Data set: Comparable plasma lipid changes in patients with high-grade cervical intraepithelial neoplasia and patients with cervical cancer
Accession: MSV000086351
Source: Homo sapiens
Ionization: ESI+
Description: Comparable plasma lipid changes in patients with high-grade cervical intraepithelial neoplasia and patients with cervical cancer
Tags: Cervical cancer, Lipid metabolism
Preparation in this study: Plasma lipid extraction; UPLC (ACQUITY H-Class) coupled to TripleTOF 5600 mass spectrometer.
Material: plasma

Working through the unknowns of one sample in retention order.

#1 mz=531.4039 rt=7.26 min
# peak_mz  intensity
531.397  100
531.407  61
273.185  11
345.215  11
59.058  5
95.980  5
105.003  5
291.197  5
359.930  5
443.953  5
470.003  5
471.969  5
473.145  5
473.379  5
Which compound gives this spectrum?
Ion formula probably C30H59O5S+. This scan alone may not settle the call.

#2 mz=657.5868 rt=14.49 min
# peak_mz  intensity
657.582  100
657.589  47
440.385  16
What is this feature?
Ion formula probably C39H78NO6+.

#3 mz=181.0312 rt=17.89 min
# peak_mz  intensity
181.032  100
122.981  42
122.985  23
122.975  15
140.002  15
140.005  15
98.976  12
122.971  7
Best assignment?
Likely inorganic or metal-containing ion.
